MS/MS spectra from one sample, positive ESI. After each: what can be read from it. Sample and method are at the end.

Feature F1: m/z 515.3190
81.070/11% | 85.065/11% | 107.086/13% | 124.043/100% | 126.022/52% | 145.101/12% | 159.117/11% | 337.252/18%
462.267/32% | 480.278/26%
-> By mass alone: 159.117 C12H15+, 145.101 C11H13+, 107.086 C8H11+, 85.065 C5H9O+, 81.070 C6H9+. No confident formula. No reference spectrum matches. Elutes at 5.2 min.

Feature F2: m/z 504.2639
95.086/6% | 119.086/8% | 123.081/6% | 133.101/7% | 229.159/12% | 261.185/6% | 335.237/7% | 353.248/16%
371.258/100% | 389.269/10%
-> The ion is C24H42NO8S+. Elutes at 5.2 min.

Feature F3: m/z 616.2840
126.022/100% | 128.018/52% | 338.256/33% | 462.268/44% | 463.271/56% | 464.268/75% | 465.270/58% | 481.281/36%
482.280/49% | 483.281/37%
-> Tentative formulas, best first: C33H41F3N3O3S+ (score 0.21, explains 100%). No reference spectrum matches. Elutes at 5.3 min.

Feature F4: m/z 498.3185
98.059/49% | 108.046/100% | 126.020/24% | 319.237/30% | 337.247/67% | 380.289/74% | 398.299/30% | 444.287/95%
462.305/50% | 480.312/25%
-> Precursor loses 3 H2O to 444.287. No confident formula. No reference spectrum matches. Elutes at 5.5 min.

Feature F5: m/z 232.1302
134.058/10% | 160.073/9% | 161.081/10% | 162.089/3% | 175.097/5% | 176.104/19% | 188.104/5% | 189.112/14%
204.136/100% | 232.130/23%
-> Precursor loses CO to 204.136. By mass alone: 161.081 C7H13O4+. No confident formula. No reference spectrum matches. Elutes at 5.5 min.

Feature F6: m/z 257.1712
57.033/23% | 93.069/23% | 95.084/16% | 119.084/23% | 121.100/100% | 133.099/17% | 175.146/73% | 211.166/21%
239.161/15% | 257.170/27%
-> Precursor loses H2O to 239.161, CH2O2 to 211.166. By mass alone: 57.033 C3H5O+. No confident formula. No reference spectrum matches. Elutes at 5.6 min.

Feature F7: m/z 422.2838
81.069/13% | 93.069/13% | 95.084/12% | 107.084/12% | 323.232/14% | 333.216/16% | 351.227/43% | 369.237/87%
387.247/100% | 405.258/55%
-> Precursor loses NH3 to 405.258, H2O + NH3 to 387.247. Tentative formulas, best first: C23H40N3O2S+ (score 0.27, explains 31%). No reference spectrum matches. Elutes at 5.6 min.

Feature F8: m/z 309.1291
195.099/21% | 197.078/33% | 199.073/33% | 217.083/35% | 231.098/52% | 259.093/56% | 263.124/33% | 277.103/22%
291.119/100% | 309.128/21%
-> Precursor loses H2O to 291.119, CH4O to 277.103, CH2O2 to 263.124. No confident formula. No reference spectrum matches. Elutes at 5.6 min.

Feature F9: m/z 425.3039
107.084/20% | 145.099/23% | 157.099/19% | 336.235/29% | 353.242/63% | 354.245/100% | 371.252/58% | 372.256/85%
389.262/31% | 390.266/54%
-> Precursor loses H2O + NH3 to 390.266. No confident formula. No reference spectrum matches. Elutes at 5.7 min.

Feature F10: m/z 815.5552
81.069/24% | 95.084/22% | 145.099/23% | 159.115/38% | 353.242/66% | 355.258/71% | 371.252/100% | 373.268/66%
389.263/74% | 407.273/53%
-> Best ion formula, uncertain: C46H81NaO8P+. Another ion of the same compound would help confirm this. Elutes at 5.8 min.

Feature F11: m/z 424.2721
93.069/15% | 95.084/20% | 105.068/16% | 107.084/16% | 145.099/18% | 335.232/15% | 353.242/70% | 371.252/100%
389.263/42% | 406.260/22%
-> Precursor loses H2O to 406.260. No confident formula. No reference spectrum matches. Elutes at 5.9 min.

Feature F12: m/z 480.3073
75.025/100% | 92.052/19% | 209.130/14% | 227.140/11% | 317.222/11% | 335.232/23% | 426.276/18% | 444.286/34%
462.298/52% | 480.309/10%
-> Precursor loses 2 H2O to 444.286, 3 H2O to 426.276. No confident formula. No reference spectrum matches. Elutes at 5.9 min.

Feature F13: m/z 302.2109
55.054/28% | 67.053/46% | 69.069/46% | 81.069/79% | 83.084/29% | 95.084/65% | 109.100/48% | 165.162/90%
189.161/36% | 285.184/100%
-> Precursor loses NH3 to 285.184. By mass alone: 55.054 C4H7+. No confident formula. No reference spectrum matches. Elutes at 5.9 min.

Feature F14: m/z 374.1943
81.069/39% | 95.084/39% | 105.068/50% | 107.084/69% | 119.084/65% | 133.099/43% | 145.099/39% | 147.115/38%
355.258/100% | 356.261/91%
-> C19H29NNaO5+; most likely C19H29NO5 as [M+Na]+. No structure assigned. Likely class: Carboxylic acids and derivatives. Another ion of the same compound would help confirm this. Elutes at 6.0 min.

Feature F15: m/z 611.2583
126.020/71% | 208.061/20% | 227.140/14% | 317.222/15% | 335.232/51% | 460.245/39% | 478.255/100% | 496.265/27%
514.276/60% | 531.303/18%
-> Precursor loses SO3 to 531.303. No confident formula. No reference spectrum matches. Elutes at 6.1 min.

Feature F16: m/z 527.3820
75.025/100% | 81.069/16% | 92.051/18% | 209.130/11% | 319.237/13% C17H32N2NaO2+ | 337.248/16% C17H34N2NaO3+ | 428.292/87% | 446.302/53%
464.312/22% | 482.323/46% C28H45NNaO4+ loss of C2H7N
-> Best ion formula, uncertain: C30H52N2NaO4+. Elutes at 6.3 min.

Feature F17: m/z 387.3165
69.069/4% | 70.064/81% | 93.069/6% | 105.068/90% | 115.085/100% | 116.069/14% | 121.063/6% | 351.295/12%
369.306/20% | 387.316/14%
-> Precursor loses H2O to 369.306, 2 H2O to 351.295. No confident formula. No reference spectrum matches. Elutes at 6.4 min.

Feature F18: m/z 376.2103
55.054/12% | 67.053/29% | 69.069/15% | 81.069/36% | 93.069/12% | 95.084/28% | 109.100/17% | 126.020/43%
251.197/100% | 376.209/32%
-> By mass alone: 55.054 C4H7+. No confident formula. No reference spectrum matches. Elutes at 6.4 min.

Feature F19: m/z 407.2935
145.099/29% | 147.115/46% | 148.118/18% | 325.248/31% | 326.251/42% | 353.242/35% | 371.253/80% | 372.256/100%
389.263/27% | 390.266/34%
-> Precursor loses NH3 to 390.266, H2O + NH3 to 372.256. No confident formula. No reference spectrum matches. Elutes at 6.5 min.

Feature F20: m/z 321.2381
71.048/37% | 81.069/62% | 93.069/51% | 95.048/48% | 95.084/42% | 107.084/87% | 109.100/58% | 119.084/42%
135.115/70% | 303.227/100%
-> Precursor loses H2O to 303.227. No confident formula. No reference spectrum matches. Elutes at 6.5 min.

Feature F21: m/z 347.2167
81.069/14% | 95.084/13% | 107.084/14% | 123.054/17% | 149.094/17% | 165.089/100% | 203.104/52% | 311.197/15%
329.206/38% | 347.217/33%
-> Precursor loses H2O to 329.206. No confident formula. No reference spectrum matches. Elutes at 6.5 min.

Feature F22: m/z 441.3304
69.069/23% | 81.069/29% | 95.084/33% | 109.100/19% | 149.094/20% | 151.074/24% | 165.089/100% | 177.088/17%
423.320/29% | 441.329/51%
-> Precursor loses H2O to 423.320. No confident formula. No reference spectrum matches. Elutes at 6.5 min.

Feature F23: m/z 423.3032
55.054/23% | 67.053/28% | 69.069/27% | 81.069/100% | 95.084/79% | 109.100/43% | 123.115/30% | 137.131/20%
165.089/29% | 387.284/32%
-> By mass alone: 55.054 C4H7+. No confident formula. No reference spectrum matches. Elutes at 6.8 min.

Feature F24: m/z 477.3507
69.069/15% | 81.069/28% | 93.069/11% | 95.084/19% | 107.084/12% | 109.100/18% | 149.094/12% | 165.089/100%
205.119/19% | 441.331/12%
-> Precursor loses 2 H2O to 441.331. No confident formula. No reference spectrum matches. Elutes at 6.8 min.

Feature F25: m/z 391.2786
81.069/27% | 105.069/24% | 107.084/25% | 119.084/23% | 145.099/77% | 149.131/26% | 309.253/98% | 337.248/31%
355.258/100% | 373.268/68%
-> Precursor loses H2O to 373.268, 2 H2O to 355.258. No confident formula. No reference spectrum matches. Elutes at 6.9 min.

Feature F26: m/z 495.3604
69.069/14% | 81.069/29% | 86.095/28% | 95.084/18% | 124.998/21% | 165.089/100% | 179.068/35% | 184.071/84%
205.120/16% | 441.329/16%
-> Precursor loses 3 H2O to 441.329. No confident formula. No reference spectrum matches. Elutes at 7.0 min.

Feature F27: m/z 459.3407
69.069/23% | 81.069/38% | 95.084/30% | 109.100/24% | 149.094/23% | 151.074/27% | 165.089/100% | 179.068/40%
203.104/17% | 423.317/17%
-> No confident formula. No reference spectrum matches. Elutes at 7.1 min.

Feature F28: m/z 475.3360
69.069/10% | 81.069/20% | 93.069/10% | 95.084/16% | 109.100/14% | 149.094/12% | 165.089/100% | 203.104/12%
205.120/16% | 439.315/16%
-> Precursor loses 2 H2O to 439.315. No confident formula. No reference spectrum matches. Elutes at 7.3 min.

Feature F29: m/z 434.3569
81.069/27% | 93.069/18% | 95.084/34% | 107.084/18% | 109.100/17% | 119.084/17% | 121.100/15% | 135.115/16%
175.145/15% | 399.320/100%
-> Precursor loses H2O + NH3 to 399.320. No confident formula. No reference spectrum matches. Elutes at 7.3 min.

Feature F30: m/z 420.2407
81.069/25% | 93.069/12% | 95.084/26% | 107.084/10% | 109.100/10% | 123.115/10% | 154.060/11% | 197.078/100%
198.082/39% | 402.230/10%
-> Precursor loses H2O to 402.230. No confident formula. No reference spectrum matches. Elutes at 7.4 min.

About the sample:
Source: Mus musculus
Acquired on: Q Exactive
Study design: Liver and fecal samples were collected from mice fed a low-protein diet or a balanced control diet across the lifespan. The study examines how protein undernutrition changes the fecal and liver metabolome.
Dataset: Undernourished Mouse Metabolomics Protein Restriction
